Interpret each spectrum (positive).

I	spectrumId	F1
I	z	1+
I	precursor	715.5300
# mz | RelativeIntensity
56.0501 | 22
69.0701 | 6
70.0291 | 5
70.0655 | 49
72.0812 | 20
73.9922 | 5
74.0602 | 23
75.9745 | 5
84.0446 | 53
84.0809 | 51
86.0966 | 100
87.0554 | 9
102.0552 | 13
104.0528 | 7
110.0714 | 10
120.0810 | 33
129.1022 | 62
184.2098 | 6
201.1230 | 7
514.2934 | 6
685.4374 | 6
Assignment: Small ions: 129.1022 C6H13N2O+, 120.0810 C8H10N+, 110.0714 C5H8N3+, 102.0552 C4H8NO2+, 87.0554 C3H7N2O+, 86.0966 C5H12N+, 84.0809 C5H10N+, 84.0446 C4H6NO+, 74.0602 C3H8NO+, 72.0812 C4H10N+, 70.0655 C4H8N+, 70.0291 C3H4NO+, 69.0701 C5H9+, 56.0501 C3H6N+. Often a marker: 120.0810 (phenylalanine immonium), 86.0966 (leucine or isoleucine immonium), 84.0809 (lysine or pipecolate immonium); isomers are possible. Tentative formulas, best first: C39H75N2O7S+ (score 0.22, explains 86%). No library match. RT 366 s.

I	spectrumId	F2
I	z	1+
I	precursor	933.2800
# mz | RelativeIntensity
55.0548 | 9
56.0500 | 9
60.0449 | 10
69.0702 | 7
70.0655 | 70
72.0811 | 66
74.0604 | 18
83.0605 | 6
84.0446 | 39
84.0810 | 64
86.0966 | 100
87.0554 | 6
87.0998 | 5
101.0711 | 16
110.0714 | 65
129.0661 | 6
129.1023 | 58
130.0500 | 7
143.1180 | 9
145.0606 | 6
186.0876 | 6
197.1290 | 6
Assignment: Small ions: 145.0606 C5H9N2O3+, 143.1180 C7H15N2O+, 130.0500 C5H8NO3+, 129.1023 C6H13N2O+, 129.0661 C5H9N2O2+, 110.0714 C5H8N3+, 101.0711 C4H9N2O+, 87.0554 C3H7N2O+, 86.0966 C5H12N+, 84.0810 C5H10N+, 84.0446 C4H6NO+, 83.0605 C4H7N2+, 74.0604 C3H8NO+, 72.0811 C4H10N+, 70.0655 C4H8N+, 69.0702 C5H9+, 60.0449 C2H6NO+, 56.0500 C3H6N+, 55.0548 C4H7+. Often a marker: 110.0714 (histidine immonium), 86.0966 (leucine or isoleucine immonium), 84.0810 (lysine or pipecolate immonium); isomers are possible. No confident formula. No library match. RT 227 s.

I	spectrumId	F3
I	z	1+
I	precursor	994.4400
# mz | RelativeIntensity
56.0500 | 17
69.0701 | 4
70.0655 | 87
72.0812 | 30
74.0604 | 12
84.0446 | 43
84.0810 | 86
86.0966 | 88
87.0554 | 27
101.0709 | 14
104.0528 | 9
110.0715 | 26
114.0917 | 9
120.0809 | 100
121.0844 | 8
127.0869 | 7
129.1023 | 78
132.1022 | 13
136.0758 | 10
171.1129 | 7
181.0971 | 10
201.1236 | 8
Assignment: Small ions: 171.1129 C8H15N2O2+, 136.0758 C8H10NO+, 132.1022 C6H14NO2+, 129.1023 C6H13N2O+, 127.0869 C6H11N2O+, 120.0809 C8H10N+, 114.0917 C6H12NO+, 110.0715 C5H8N3+, 101.0709 C4H9N2O+, 87.0554 C3H7N2O+, 86.0966 C5H12N+, 84.0810 C5H10N+, 84.0446 C4H6NO+, 74.0604 C3H8NO+, 72.0812 C4H10N+, 70.0655 C4H8N+, 56.0500 C3H6N+. Often a marker: 120.0809 (phenylalanine immonium), 110.0715 (histidine immonium), 86.0966 (leucine or isoleucine immonium); isomers are possible. No confident formula. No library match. RT 263 s.

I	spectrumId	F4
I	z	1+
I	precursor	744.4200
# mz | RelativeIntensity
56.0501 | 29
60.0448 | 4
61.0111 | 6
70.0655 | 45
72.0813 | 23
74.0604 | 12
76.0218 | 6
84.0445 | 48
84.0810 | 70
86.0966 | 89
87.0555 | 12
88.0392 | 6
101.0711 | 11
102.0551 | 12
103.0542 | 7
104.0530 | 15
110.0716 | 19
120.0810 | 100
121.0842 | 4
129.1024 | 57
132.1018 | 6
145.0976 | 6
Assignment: Small ions: 145.0976 C6H13N2O2+, 132.1018 C6H14NO2+, 129.1024 C6H13N2O+, 120.0810 C8H10N+, 110.0716 C5H8N3+, 103.0542 C8H7+, 102.0551 C4H8NO2+, 101.0711 C4H9N2O+, 88.0392 C3H6NO2+, 87.0555 C3H7N2O+, 86.0966 C5H12N+, 84.0810 C5H10N+, 84.0445 C4H6NO+, 74.0604 C3H8NO+, 72.0813 C4H10N+, 70.0655 C4H8N+, 56.0501 C3H6N+. Often a marker: 120.0810 (phenylalanine immonium), 110.0716 (histidine immonium), 86.0966 (leucine or isoleucine immonium); isomers are possible. No confident formula. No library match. RT 264 s.

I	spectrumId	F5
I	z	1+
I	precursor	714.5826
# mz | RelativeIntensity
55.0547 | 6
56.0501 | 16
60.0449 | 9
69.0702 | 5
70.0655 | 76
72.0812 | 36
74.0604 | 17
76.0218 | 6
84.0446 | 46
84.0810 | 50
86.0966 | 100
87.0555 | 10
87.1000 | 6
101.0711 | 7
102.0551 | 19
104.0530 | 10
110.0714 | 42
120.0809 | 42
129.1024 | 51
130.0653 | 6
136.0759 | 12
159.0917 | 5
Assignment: Small ions: 159.0917 C10H11N2+, 136.0759 C8H10NO+, 130.0653 C9H8N+, 129.1024 C6H13N2O+, 120.0809 C8H10N+, 110.0714 C5H8N3+, 102.0551 C4H8NO2+, 101.0711 C4H9N2O+, 87.0555 C3H7N2O+, 86.0966 C5H12N+, 84.0810 C5H10N+, 84.0446 C4H6NO+, 74.0604 C3H8NO+, 72.0812 C4H10N+, 70.0655 C4H8N+, 60.0449 C2H6NO+, 56.0501 C3H6N+, 55.0547 C4H7+. Often a marker: 120.0809 (phenylalanine immonium), 110.0714 (histidine immonium), 86.0966 (leucine or isoleucine immonium); isomers are possible. No confident formula. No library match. RT 319 s.

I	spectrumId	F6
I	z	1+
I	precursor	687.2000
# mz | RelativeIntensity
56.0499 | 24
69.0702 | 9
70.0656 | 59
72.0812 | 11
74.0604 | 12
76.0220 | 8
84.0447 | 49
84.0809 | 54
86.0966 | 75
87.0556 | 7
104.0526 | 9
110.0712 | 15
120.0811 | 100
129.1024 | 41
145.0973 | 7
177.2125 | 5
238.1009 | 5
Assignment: Small ions: 145.0973 C6H13N2O2+, 129.1024 C6H13N2O+, 120.0811 C8H10N+, 110.0712 C5H8N3+, 87.0556 C3H7N2O+, 86.0966 C5H12N+, 84.0809 C5H10N+, 84.0447 C4H6NO+, 74.0604 C3H8NO+, 72.0812 C4H10N+, 70.0656 C4H8N+, 69.0702 C5H9+, 56.0499 C3H6N+. Often a marker: 120.0811 (phenylalanine immonium), 86.0966 (leucine or isoleucine immonium), 84.0809 (lysine or pipecolate immonium); isomers are possible. No confident formula. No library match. RT 261 s.

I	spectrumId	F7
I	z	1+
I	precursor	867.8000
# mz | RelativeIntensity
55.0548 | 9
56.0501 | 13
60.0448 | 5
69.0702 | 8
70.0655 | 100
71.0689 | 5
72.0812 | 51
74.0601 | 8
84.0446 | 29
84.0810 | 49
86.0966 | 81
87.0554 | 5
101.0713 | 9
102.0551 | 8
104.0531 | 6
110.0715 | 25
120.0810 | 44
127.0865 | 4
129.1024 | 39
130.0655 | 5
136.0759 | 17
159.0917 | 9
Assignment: Small ions: 159.0917 C10H11N2+, 136.0759 C8H10NO+, 130.0655 C9H8N+, 129.1024 C6H13N2O+, 120.0810 C8H10N+, 110.0715 C5H8N3+, 102.0551 C4H8NO2+, 101.0713 C4H9N2O+, 87.0554 C3H7N2O+, 86.0966 C5H12N+, 84.0810 C5H10N+, 84.0446 C4H6NO+, 74.0601 C3H8NO+, 72.0812 C4H10N+, 70.0655 C4H8N+, 69.0702 C5H9+, 60.0448 C2H6NO+, 56.0501 C3H6N+, 55.0548 C4H7+. Often a marker: 136.0759 (tyrosine immonium), 120.0810 (phenylalanine immonium), 110.0715 (histidine immonium); isomers are possible. No confident formula. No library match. RT 302 s.

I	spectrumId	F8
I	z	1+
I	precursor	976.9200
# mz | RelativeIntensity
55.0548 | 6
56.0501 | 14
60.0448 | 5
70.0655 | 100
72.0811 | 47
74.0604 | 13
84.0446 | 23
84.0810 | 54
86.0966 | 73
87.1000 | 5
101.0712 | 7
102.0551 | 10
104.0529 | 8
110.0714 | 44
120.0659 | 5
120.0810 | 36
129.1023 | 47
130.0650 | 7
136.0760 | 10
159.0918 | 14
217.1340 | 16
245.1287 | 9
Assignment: Small ions: 159.0918 C10H11N2+, 136.0760 C8H10NO+, 130.0650 C9H8N+, 129.1023 C6H13N2O+, 120.0810 C8H10N+, 110.0714 C5H8N3+, 102.0551 C4H8NO2+, 101.0712 C4H9N2O+, 86.0966 C5H12N+, 84.0810 C5H10N+, 84.0446 C4H6NO+, 74.0604 C3H8NO+, 72.0811 C4H10N+, 70.0655 C4H8N+, 60.0448 C2H6NO+, 56.0501 C3H6N+, 55.0548 C4H7+. Often a marker: 120.0810 (phenylalanine immonium), 110.0714 (histidine immonium), 86.0966 (leucine or isoleucine immonium); isomers are possible. No confident formula. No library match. RT 273 s.

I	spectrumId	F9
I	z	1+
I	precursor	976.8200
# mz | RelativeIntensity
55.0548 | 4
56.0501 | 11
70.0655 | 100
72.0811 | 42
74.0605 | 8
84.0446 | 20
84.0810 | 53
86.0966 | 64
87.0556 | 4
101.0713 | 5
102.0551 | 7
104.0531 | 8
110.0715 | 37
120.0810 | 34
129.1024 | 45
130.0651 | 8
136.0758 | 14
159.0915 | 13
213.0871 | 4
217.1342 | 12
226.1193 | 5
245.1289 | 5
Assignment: Small ions: 159.0915 C10H11N2+, 136.0758 C8H10NO+, 130.0651 C9H8N+, 129.1024 C6H13N2O+, 120.0810 C8H10N+, 110.0715 C5H8N3+, 102.0551 C4H8NO2+, 101.0713 C4H9N2O+, 86.0966 C5H12N+, 84.0810 C5H10N+, 84.0446 C4H6NO+, 74.0605 C3H8NO+, 72.0811 C4H10N+, 70.0655 C4H8N+, 56.0501 C3H6N+. Often a marker: 120.0810 (phenylalanine immonium), 110.0715 (histidine immonium), 86.0966 (leucine or isoleucine immonium); isomers are possible. No confident formula. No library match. RT 276 s.

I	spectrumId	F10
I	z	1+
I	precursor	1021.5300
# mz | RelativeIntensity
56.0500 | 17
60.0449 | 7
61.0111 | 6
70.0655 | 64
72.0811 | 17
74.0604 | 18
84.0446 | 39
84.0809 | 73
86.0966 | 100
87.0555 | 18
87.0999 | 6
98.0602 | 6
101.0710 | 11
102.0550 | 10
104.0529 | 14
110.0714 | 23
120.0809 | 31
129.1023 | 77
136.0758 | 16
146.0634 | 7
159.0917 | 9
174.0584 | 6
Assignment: Small ions: 159.0917 C10H11N2+, 136.0758 C8H10NO+, 129.1023 C6H13N2O+, 120.0809 C8H10N+, 110.0714 C5H8N3+, 102.0550 C4H8NO2+, 101.0710 C4H9N2O+, 98.0602 C5H8NO+, 87.0555 C3H7N2O+, 86.0966 C5H12N+, 84.0809 C5H10N+, 84.0446 C4H6NO+, 74.0604 C3H8NO+, 72.0811 C4H10N+, 70.0655 C4H8N+, 60.0449 C2H6NO+, 56.0500 C3H6N+. Often a marker: 136.0758 (tyrosine immonium), 120.0809 (phenylalanine immonium), 110.0714 (histidine immonium); isomers are possible. No confident formula. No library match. RT 294 s.

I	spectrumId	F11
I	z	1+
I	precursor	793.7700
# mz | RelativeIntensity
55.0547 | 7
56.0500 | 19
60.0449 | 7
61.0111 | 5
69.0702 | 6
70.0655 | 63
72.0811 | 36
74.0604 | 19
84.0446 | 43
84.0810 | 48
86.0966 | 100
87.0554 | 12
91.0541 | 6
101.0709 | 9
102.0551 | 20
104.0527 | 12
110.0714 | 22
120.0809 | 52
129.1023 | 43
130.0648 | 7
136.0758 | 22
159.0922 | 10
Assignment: Small ions: 159.0922 C10H11N2+, 136.0758 C8H10NO+, 130.0648 C9H8N+, 129.1023 C6H13N2O+, 120.0809 C8H10N+, 110.0714 C5H8N3+, 102.0551 C4H8NO2+, 101.0709 C4H9N2O+, 91.0541 C7H7+, 87.0554 C3H7N2O+, 86.0966 C5H12N+, 84.0810 C5H10N+, 84.0446 C4H6NO+, 74.0604 C3H8NO+, 72.0811 C4H10N+, 70.0655 C4H8N+, 69.0702 C5H9+, 60.0449 C2H6NO+, 56.0500 C3H6N+, 55.0547 C4H7+. Often a marker: 136.0758 (tyrosine immonium), 120.0809 (phenylalanine immonium), 110.0714 (histidine immonium); isomers are possible. No confident formula. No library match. RT 311 s.

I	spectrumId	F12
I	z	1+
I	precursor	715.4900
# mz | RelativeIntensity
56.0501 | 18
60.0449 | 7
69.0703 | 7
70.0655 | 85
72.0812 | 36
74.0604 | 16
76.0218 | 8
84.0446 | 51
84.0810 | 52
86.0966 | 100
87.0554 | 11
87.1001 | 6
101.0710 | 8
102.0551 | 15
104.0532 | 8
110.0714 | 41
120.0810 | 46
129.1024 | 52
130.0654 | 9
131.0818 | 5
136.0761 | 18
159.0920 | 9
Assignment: Small ions: 159.0920 C10H11N2+, 136.0761 C8H10NO+, 131.0818 C5H11N2O2+, 130.0654 C9H8N+, 129.1024 C6H13N2O+, 120.0810 C8H10N+, 110.0714 C5H8N3+, 102.0551 C4H8NO2+, 101.0710 C4H9N2O+, 87.0554 C3H7N2O+, 86.0966 C5H12N+, 84.0810 C5H10N+, 84.0446 C4H6NO+, 74.0604 C3H8NO+, 72.0812 C4H10N+, 70.0655 C4H8N+, 69.0703 C5H9+, 60.0449 C2H6NO+, 56.0501 C3H6N+. Often a marker: 136.0761 (tyrosine immonium), 120.0810 (phenylalanine immonium), 110.0714 (histidine immonium); isomers are possible. Tentative formulas, best first: C41H67N2O8+ (score 0.47, explains 88%). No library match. RT 309 s.

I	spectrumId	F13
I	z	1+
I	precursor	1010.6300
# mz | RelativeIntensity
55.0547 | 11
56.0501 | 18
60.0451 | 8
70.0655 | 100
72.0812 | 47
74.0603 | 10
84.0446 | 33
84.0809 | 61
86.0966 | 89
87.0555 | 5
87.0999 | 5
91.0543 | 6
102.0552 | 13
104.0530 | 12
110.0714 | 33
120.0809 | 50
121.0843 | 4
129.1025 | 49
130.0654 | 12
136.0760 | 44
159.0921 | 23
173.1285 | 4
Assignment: Small ions: 159.0921 C10H11N2+, 136.0760 C8H10NO+, 130.0654 C9H8N+, 129.1025 C6H13N2O+, 120.0809 C8H10N+, 110.0714 C5H8N3+, 102.0552 C4H8NO2+, 91.0543 C7H7+, 87.0555 C3H7N2O+, 86.0966 C5H12N+, 84.0809 C5H10N+, 84.0446 C4H6NO+, 74.0603 C3H8NO+, 72.0812 C4H10N+, 70.0655 C4H8N+, 60.0451 C2H6NO+, 56.0501 C3H6N+, 55.0547 C4H7+. Often a marker: 159.0921 (tryptophan immonium), 136.0760 (tyrosine immonium), 120.0809 (phenylalanine immonium); isomers are possible. No confident formula. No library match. RT 323 s.

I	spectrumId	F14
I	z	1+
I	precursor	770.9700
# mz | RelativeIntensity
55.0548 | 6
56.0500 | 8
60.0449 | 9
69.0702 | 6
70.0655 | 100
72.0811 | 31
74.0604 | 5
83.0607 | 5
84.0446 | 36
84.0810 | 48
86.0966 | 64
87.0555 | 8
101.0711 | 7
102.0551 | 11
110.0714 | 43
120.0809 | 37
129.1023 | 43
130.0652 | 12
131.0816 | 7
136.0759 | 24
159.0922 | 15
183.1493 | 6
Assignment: Small ions: 159.0922 C10H11N2+, 136.0759 C8H10NO+, 131.0816 C5H11N2O2+, 130.0652 C9H8N+, 129.1023 C6H13N2O+, 120.0809 C8H10N+, 110.0714 C5H8N3+, 102.0551 C4H8NO2+, 101.0711 C4H9N2O+, 87.0555 C3H7N2O+, 86.0966 C5H12N+, 84.0810 C5H10N+, 84.0446 C4H6NO+, 74.0604 C3H8NO+, 72.0811 C4H10N+, 70.0655 C4H8N+, 69.0702 C5H9+, 60.0449 C2H6NO+, 56.0500 C3H6N+, 55.0548 C4H7+. Often a marker: 136.0759 (tyrosine immonium), 120.0809 (phenylalanine immonium), 110.0714 (histidine immonium); isomers are possible. No confident formula. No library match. RT 282 s.

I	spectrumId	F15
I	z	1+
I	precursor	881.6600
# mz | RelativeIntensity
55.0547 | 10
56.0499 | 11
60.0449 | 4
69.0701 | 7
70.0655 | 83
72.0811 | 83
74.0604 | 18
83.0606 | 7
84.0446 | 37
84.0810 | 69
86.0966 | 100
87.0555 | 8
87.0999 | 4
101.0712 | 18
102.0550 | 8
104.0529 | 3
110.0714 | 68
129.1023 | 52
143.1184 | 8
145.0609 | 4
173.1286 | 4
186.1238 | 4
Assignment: Small ions: 143.1184 C7H15N2O+, 129.1023 C6H13N2O+, 110.0714 C5H8N3+, 102.0550 C4H8NO2+, 101.0712 C4H9N2O+, 87.0555 C3H7N2O+, 86.0966 C5H12N+, 84.0810 C5H10N+, 84.0446 C4H6NO+, 83.0606 C4H7N2+, 74.0604 C3H8NO+, 72.0811 C4H10N+, 70.0655 C4H8N+, 69.0701 C5H9+, 56.0499 C3H6N+, 55.0547 C4H7+. Often a marker: 110.0714 (histidine immonium), 86.0966 (leucine or isoleucine immonium), 84.0810 (lysine or pipecolate immonium); isomers are possible. No confident formula. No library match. RT 225 s.

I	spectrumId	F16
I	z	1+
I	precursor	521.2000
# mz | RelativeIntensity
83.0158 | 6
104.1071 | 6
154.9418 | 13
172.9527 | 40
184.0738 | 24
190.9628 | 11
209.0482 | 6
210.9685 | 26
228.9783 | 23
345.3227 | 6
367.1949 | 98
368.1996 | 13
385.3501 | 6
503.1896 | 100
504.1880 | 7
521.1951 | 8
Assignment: Mass differences fit H2O to 503.1896. Small ions: 104.1071 C5H14NO+. No confident formula. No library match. RT 353 s.

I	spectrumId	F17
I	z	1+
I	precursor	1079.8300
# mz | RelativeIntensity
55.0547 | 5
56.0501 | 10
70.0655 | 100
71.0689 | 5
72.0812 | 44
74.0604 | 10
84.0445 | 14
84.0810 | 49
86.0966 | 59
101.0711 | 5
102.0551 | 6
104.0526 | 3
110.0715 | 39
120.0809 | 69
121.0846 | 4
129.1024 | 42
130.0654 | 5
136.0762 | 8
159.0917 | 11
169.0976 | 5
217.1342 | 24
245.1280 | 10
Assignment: Small ions: 159.0917 C10H11N2+, 136.0762 C8H10NO+, 130.0654 C9H8N+, 129.1024 C6H13N2O+, 120.0809 C8H10N+, 110.0715 C5H8N3+, 102.0551 C4H8NO2+, 101.0711 C4H9N2O+, 86.0966 C5H12N+, 84.0810 C5H10N+, 84.0445 C4H6NO+, 74.0604 C3H8NO+, 72.0812 C4H10N+, 70.0655 C4H8N+, 56.0501 C3H6N+, 55.0547 C4H7+. Often a marker: 120.0809 (phenylalanine immonium), 110.0715 (histidine immonium), 86.0966 (leucine or isoleucine immonium); isomers are possible. No confident formula. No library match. RT 279 s.

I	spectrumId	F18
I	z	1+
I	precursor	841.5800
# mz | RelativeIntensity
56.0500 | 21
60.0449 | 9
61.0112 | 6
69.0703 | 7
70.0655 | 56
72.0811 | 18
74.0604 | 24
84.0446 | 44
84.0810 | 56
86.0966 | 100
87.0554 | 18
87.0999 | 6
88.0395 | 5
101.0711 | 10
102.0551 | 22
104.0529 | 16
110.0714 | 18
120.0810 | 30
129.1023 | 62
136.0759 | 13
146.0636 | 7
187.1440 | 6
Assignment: Small ions: 136.0759 C8H10NO+, 129.1023 C6H13N2O+, 120.0810 C8H10N+, 110.0714 C5H8N3+, 102.0551 C4H8NO2+, 101.0711 C4H9N2O+, 88.0395 C3H6NO2+, 87.0554 C3H7N2O+, 86.0966 C5H12N+, 84.0810 C5H10N+, 84.0446 C4H6NO+, 74.0604 C3H8NO+, 72.0811 C4H10N+, 70.0655 C4H8N+, 69.0703 C5H9+, 60.0449 C2H6NO+, 56.0500 C3H6N+. Often a marker: 120.0810 (phenylalanine immonium), 110.0714 (histidine immonium), 86.0966 (leucine or isoleucine immonium); isomers are possible. No confident formula. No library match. RT 278 s.

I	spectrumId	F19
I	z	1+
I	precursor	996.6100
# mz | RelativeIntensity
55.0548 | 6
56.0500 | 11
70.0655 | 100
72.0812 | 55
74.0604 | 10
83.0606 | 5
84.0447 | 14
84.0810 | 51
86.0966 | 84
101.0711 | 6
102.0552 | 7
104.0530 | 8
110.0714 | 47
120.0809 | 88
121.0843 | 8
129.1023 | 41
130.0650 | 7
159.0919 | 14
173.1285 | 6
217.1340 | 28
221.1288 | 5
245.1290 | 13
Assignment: Small ions: 173.1285 C8H17N2O2+, 159.0919 C10H11N2+, 130.0650 C9H8N+, 129.1023 C6H13N2O+, 120.0809 C8H10N+, 110.0714 C5H8N3+, 102.0552 C4H8NO2+, 101.0711 C4H9N2O+, 86.0966 C5H12N+, 84.0810 C5H10N+, 84.0447 C4H6NO+, 83.0606 C4H7N2+, 74.0604 C3H8NO+, 72.0812 C4H10N+, 70.0655 C4H8N+, 56.0500 C3H6N+, 55.0548 C4H7+. Often a marker: 120.0809 (phenylalanine immonium), 110.0714 (histidine immonium), 86.0966 (leucine or isoleucine immonium); isomers are possible. No confident formula. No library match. RT 277 s.

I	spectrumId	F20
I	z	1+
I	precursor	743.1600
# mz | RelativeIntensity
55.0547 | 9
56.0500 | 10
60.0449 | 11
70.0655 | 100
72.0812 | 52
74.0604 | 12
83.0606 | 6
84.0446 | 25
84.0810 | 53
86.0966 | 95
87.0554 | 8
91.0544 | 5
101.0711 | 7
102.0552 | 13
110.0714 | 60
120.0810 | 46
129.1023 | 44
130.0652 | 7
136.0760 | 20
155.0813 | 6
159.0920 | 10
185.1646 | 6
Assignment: Small ions: 159.0920 C10H11N2+, 136.0760 C8H10NO+, 130.0652 C9H8N+, 129.1023 C6H13N2O+, 120.0810 C8H10N+, 110.0714 C5H8N3+, 102.0552 C4H8NO2+, 101.0711 C4H9N2O+, 91.0544 C7H7+, 87.0554 C3H7N2O+, 86.0966 C5H12N+, 84.0810 C5H10N+, 84.0446 C4H6NO+, 83.0606 C4H7N2+, 74.0604 C3H8NO+, 72.0812 C4H10N+, 70.0655 C4H8N+, 60.0449 C2H6NO+, 56.0500 C3H6N+, 55.0547 C4H7+. Often a marker: 136.0760 (tyrosine immonium), 120.0810 (phenylalanine immonium), 110.0714 (histidine immonium); isomers are possible. No confident formula. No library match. RT 281 s.

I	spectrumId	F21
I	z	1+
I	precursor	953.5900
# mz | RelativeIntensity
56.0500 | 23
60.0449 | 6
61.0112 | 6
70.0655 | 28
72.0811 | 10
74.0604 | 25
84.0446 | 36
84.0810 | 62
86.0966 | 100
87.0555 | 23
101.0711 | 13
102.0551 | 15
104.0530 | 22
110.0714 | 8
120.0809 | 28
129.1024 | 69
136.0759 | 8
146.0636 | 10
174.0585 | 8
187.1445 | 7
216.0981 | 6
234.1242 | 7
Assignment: Small ions: 136.0759 C8H10NO+, 129.1024 C6H13N2O+, 120.0809 C8H10N+, 110.0714 C5H8N3+, 102.0551 C4H8NO2+, 101.0711 C4H9N2O+, 87.0555 C3H7N2O+, 86.0966 C5H12N+, 84.0810 C5H10N+, 84.0446 C4H6NO+, 74.0604 C3H8NO+, 72.0811 C4H10N+, 70.0655 C4H8N+, 60.0449 C2H6NO+, 56.0500 C3H6N+. Often a marker: 120.0809 (phenylalanine immonium), 86.0966 (leucine or isoleucine immonium), 84.0810 (lysine or pipecolate immonium); isomers are possible. No confident formula. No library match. RT 264 s.

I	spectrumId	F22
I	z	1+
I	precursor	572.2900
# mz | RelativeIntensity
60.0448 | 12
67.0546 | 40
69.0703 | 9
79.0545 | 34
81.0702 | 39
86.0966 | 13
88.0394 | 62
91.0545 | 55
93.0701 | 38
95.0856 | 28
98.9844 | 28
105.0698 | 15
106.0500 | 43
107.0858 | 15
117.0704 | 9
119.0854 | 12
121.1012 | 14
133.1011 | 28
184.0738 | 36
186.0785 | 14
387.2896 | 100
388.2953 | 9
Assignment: Small ions: 133.1011 C10H13+, 121.1012 C9H13+, 119.0854 C9H11+, 117.0704 C9H9+, 107.0858 C8H11+, 106.0500 C3H8NO3+, 105.0698 C8H9+, 95.0856 C7H11+, 93.0701 C7H9+, 91.0545 C7H7+, 88.0394 C3H6NO2+, 86.0966 C5H12N+, 81.0702 C6H9+, 79.0545 C6H7+, 69.0703 C5H9+, 67.0546 C5H7+, 60.0448 C2H6NO+. Often a marker: 91.0545 (benzyl or tropylium); isomers are possible. No confident formula. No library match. RT 360 s.

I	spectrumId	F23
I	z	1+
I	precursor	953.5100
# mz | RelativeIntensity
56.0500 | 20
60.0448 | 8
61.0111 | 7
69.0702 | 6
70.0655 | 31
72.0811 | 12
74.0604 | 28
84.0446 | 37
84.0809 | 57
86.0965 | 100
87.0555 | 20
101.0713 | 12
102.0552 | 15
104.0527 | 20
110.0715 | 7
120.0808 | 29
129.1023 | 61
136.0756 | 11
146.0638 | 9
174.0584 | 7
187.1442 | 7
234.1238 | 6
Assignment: Small ions: 136.0756 C8H10NO+, 129.1023 C6H13N2O+, 120.0808 C8H10N+, 110.0715 C5H8N3+, 102.0552 C4H8NO2+, 101.0713 C4H9N2O+, 87.0555 C3H7N2O+, 86.0965 C5H12N+, 84.0809 C5H10N+, 84.0446 C4H6NO+, 74.0604 C3H8NO+, 72.0811 C4H10N+, 70.0655 C4H8N+, 69.0702 C5H9+, 60.0448 C2H6NO+, 56.0500 C3H6N+. Often a marker: 120.0808 (phenylalanine immonium), 86.0965 (leucine or isoleucine immonium), 84.0809 (lysine or pipecolate immonium); isomers are possible. No confident formula. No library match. RT 720 s.

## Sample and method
Sample origin: Mus musculus
MS platform: Q Exactive
Study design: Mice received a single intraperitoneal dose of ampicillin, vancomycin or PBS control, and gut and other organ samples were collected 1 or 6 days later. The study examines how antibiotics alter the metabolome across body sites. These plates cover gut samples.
Material: liver
Method: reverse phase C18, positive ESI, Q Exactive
Extract: methanol-water (1:1)
Project: ABX 3D Mouse Plates 1-16
MassIVE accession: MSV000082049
